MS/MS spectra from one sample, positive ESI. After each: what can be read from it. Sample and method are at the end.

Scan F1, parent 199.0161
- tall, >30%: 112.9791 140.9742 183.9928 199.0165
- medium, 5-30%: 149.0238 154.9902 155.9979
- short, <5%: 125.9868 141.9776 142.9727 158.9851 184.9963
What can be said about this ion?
Tentatively 3-chloro-2,6-dimethoxybenzoic acid, COc1ccc(Cl)c(OC)c1C(=O)O (C9H9ClO4, [M+H-H2O]+). Elutes at 238 s.
Ranked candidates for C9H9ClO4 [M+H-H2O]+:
57% 3-chloro-2,6-dimethoxybenzoic acid, COc1ccc(Cl)c(OC)c1C(=O)O
43% not listed
Fragment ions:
199.0165 C9H8ClO3+ precursor
183.9928 C8H5ClO3+•
158.9851 C6H4ClO3+ (loss of C3H4)
155.9979 C7H5ClO2+•
154.9902 C7H4ClO2+ (loss of C2H4O)
149.0238 C8H5O3+ (loss of CH3Cl)
112.9791 C5H2ClO+ (loss of C4H6O2)

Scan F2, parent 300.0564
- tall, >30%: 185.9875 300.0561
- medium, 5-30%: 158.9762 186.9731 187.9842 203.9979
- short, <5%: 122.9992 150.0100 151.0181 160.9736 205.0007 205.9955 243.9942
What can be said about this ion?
Tentative composition C14H16Cl2NO2+. Elutes at 273 s.
Fragment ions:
300.0561 C14H16Cl2NO2+ precursor
243.9942 C10H8Cl2NO2+ (loss of C4H8)
203.9979 C8H8Cl2NO+ (loss of C6H8O)
185.9875 C8H6Cl2N+ (loss of C6H10O2)
158.9762 C7H5Cl2+ (loss of C7H11NO2)

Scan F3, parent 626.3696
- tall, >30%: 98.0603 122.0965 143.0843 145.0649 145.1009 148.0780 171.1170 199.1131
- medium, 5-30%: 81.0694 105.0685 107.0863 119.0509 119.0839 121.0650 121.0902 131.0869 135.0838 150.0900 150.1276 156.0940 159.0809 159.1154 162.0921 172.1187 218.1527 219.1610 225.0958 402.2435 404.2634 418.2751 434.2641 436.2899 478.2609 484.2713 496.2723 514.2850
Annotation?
Fragments with one fitting formula: 171.1170 C13H15+, 150.1276 C10H16N+, 122.0965 C8H12N+, 121.0650 C8H9O+, 107.0863 C8H11+, 98.0603 C5H8NO+. Elutes at 283 s.

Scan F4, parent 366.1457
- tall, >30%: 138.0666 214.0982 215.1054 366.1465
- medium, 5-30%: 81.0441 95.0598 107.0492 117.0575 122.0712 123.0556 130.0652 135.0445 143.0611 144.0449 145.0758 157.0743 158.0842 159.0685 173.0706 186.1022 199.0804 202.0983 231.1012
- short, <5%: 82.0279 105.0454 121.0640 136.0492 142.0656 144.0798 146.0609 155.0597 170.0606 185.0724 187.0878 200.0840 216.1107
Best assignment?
Tentatively Cc1nn(C)c(Oc2ccccc2)c1C=NOCc1ccc(C(=O)O)cc1 (C20H19N3O4, [M+H]+). Elutes at 260 s.
Ranked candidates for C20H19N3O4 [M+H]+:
51% Cc1nn(C)c(Oc2ccccc2)c1C=NOCc1ccc(C(=O)O)cc1
9% CC(=NOCc1ccc(C(=O)O)cc1)c1c(Oc2ccccc2)n[nH]c1C
40% not listed
Fragment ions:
366.1465 C20H20N3O4+ precursor
231.1012 C12H13N3O2+•
215.1054 C12H13N3O+•
214.0982 C12H12N3O+ (loss of C8H8O3)
202.0983 C11H12N3O+ (loss of C9H8O3)
187.0878 C11H11N2O+ (loss of C9H9NO3)
186.1022 C11H12N3+ (loss of C9H8O4)
185.0724 C11H9N2O+ (loss of C9H11NO3)
173.0706 C10H9N2O+ (loss of C10H11NO3)
170.0606 C11H8NO+ (loss of C9H12N2O3)
159.0685 C10H9NO+•
158.0842 C10H10N2+•
146.0609 C9H8NO+
145.0758 C9H9N2+
144.0449 C9H6NO+
143.0611 C9H7N2+
142.0656 C10H8N+
138.0666 C6H8N3O+
135.0445 C8H7O2+
130.0652 C9H8N+
123.0556 C6H7N2O+
122.0712 C6H8N3+
117.0575 C8H7N+•
107.0492 C7H7O+
105.0454 C6H5N2+
95.0598 C5H7N2+
81.0441 C4H5N2+

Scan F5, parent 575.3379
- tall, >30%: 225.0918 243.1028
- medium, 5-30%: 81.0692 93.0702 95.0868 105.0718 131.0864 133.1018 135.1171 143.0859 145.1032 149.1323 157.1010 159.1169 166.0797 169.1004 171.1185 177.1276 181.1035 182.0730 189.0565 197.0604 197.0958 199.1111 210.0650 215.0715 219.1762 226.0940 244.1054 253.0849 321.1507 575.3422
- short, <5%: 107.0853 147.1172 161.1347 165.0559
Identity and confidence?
Tentative composition C36H47O6+. Elutes at 283 s.
Ranked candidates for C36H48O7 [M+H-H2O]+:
16% CC1=CCC2CC(CC3(CC(O)C(C)C(C(C)=CC(C)C)O3)O2)OC(=O)c2cc(C)c(O)c3c2C(=CC=CC(C)C1)CO3
84% not listed
Fragment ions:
575.3422 C36H47O6+ precursor
243.1028 C15H15O3+
225.0918 C15H13O2+
215.0715 C13H11O3+
197.0958 C14H13O+
197.0604 C13H9O2+
177.1276 C12H17O+
165.0559 C9H9O3+
159.1169 C12H15+
157.1010 C12H13+
149.1323 C11H17+
147.1172 C11H15+
143.0859 C11H11+
135.1171 C10H15+
133.1018 C10H13+
131.0864 C10H11+
107.0853 C8H11+
93.0702 C7H9+
81.0692 C6H9+

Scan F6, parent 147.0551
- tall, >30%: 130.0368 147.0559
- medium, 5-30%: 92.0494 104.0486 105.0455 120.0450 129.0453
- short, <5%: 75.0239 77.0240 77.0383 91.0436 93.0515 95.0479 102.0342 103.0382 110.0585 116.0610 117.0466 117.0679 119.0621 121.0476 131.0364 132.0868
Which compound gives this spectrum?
C8H7N2O+; most likely C8H6N2O as [M+H]+. No structure assigned. Elutes at 263 s.
Ranked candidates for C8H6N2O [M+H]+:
10% 4-quinazolinol, Oc1ncnc2ccccc12
7% 2H-phthalazin-1-one, O=c1[nH]ncc2ccccc12
5% quinazolin-2-ol, Oc1ncc2ccccc2n1
3% 1H-1,8-naphthyridin-2-one, O=c1ccc2cccnc2[nH]1
75% not listed
Fragment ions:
147.0559 C8H7N2O+ precursor
129.0453 C8H5N2+ (loss of H2O)
120.0450 C7H6NO+ (loss of HCN)
105.0455 C6H5N2+ (loss of C2H2O)
102.0342 C7H4N+ (loss of CH3NO)
92.0494 C6H6N+ (loss of C2HNO)
77.0383 C6H5+ (loss of C2H2N2O)

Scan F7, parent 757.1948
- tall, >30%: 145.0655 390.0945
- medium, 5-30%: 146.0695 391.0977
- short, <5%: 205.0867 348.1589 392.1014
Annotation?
Tentatively Picoxystrobin, COC=C(C(=O)OC)c1ccccc1COc1cccc(C(F)(F)F)n1 (C18H16F3NO4, [2M+Na]+). Another ion of the same compound would help confirm this. Elutes at 234 s.

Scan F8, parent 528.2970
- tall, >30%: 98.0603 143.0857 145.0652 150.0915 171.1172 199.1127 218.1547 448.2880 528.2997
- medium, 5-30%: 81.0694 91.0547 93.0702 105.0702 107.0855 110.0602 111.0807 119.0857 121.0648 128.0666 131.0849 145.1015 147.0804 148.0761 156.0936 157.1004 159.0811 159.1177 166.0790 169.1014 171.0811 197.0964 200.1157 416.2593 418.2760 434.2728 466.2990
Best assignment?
Tentative composition C30H42NO7+. Elutes at 286 s.
Fragment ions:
528.2997 C30H42NO7+ precursor
418.2760 C28H36NO2+ (loss of C2H6O5)
416.2593 C28H34NO2+ (loss of C2H8O5)
218.1547 C14H20NO+
199.1127 C14H15O+
197.0964 C14H13O+
171.1172 C13H15+
171.0811 C12H11O+
169.1014 C13H13+
166.0790 C13H10+•
159.1177 C12H15+
159.0811 C11H11O+
156.0936 C12H12+•
150.0915 C9H12NO+
148.0761 C9H10NO+
147.0804 C10H11O+
145.1015 C11H13+
145.0652 C10H9O+
143.0857 C11H11+
131.0849 C10H11+
121.0648 C8H9O+
119.0857 C9H11+
111.0807 C7H11O+
110.0602 C6H8NO+
107.0855 C8H11+
105.0702 C8H9+
98.0603 C5H8NO+
93.0702 C7H9+
91.0547 C7H7+
81.0694 C6H9+

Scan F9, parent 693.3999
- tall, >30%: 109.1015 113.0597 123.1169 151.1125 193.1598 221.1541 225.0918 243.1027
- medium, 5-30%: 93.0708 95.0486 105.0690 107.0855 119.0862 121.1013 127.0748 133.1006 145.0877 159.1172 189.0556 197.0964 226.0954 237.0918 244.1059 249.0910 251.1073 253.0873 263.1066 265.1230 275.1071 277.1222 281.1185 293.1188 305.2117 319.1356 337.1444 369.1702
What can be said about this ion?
Fragments with one fitting formula: 159.1172 C12H15+, 151.1125 C10H15O+, 123.1169 C9H15+, 121.1013 C9H13+, 119.0862 C9H11+, 113.0597 C6H9O2+, 109.1015 C8H13+, 107.0855 C8H11+. Tentative formulas, best first: C39H58NaO9+ (score 0.12, explains 91%); C41H57O9+ (score 0.09, explains 91%). Elutes at 271 s.

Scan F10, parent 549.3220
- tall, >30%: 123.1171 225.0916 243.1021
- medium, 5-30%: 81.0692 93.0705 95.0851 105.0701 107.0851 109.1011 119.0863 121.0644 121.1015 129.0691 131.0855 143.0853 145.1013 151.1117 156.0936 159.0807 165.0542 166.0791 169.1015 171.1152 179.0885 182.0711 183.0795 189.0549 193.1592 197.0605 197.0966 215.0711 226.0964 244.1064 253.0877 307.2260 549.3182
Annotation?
C34H45O6+; most likely C34H44O6 as [M+H]+. No structure assigned. Elutes at 272 s.
Fragment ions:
549.3182 C34H45O6+ precursor
243.1021 C15H15O3+
225.0916 C15H13O2+
215.0711 C13H11O3+
197.0966 C14H13O+
197.0605 C13H9O2+
193.1592 C13H21O+
189.0549 C11H9O3+
169.1015 C13H13+
165.0542 C9H9O3+
159.0807 C11H11O+
151.1117 C10H15O+
145.1013 C11H13+
143.0853 C11H11+
131.0855 C10H11+
123.1171 C9H15+
121.1015 C9H13+
121.0644 C8H9O+
119.0863 C9H11+
109.1011 C8H13+
107.0851 C8H11+
105.0701 C8H9+
95.0851 C7H11+
93.0705 C7H9+
81.0692 C6H9+

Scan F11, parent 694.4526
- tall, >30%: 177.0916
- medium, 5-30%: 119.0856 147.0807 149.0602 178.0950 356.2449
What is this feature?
Likely Piperonyl butoxide, CCCCOCCOCCOCc1cc2c(cc1CCC)OCO2 (C19H30O5, [2M+NH4]+). Another ion of the same compound would help confirm this. Elutes at 252 s.
Fragment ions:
356.2449 C19H34NO5+
177.0916 C11H13O2+ (piece *Cc1cc2c(cc1CCC)OCO2)
149.0602 C9H9O2+
147.0807 C10H11O+
119.0856 C9H11+

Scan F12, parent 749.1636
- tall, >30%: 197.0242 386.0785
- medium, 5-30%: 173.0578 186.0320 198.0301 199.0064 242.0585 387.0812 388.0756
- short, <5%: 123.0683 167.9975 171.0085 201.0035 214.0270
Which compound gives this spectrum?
Tentatively Benzoximate, CCON=C(OC(=O)c1ccccc1)c1c(OC)ccc(Cl)c1OC or a related isomer (C18H18ClNO5, [2M+Na]+). Class: Benzene and substituted derivatives. Another ion of the same compound would help confirm this. Elutes at 238 s.
Fragment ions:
173.0578 C9H10NaO2+

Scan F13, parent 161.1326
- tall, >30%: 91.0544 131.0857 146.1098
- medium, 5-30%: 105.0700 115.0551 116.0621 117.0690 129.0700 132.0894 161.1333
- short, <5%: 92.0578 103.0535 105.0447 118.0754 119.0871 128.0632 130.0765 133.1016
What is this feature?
Tentative composition C12H17+. Elutes at 259 s.
Fragment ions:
161.1333 C12H17+ precursor
146.1098 C11H14+•
133.1016 C10H13+ (loss of C2H4)
131.0857 C10H11+ (loss of C2H6)
105.0700 C8H9+ (loss of C4H8)
91.0544 C7H7+ (loss of C5H10)

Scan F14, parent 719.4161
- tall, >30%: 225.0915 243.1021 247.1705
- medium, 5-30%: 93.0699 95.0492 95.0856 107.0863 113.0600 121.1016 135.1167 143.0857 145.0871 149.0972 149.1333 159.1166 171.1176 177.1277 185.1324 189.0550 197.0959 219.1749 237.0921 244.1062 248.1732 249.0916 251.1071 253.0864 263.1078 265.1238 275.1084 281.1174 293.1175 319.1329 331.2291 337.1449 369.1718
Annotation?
Fragments with one fitting formula: 171.1176 C13H15+, 149.1333 C11H17+, 143.0857 C11H11+, 135.1167 C10H15+, 121.1016 C9H13+, 113.0600 C6H9O2+, 107.0863 C8H11+, 95.0856 C7H11+, 95.0492 C6H7O+, 93.0699 C7H9+. Elutes at 281 s.

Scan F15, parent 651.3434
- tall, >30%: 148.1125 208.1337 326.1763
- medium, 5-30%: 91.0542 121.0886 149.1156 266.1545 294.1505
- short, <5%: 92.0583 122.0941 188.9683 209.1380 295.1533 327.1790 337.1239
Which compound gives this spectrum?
Fragments with one fitting formula: 148.1125 C10H14N+, 91.0542 C7H7+. Possible markers: 91.0542 (benzyl or tropylium). Elutes at 232 s.

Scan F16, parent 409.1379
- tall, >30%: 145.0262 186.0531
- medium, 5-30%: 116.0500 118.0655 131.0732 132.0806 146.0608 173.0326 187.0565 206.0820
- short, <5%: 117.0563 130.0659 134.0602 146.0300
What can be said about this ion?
Likely Trifloxystrobin, CON=C(C(=O)OC)c1ccccc1CON=C(C)c1cccc(C(F)(F)F)c1 (C20H19F3N2O4, [M+H]+). Class: Benzene and substituted derivatives. Elutes at 240 s.
Ranked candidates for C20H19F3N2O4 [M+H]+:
78% Trifloxystrobin, CON=C(C(=O)OC)c1ccccc1CON=C(C)c1cccc(C(F)(F)F)c1
22% not listed
Fragment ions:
186.0531 C9H7F3N+ (piece *N=C(C)c1cccc(C(F)(F)F)c1)
173.0326 C7H4F3N2+
145.0262 C7H4F3+ (piece *c1cccc(C(F)(F)F)c1)
132.0806 C9H10N+
131.0732 C9H9N+•
118.0655 C8H8N+

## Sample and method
Acquired on: maXis
Material: pesticide standard mix 4
Method: LC-MS/MS, qTOF maXis II HD
Run type: standard
Study: Pesticide standards on the qTOF Maxis II HD in positive and negative ionisation mode. Collected for the EU project 3D-Plant2Cells
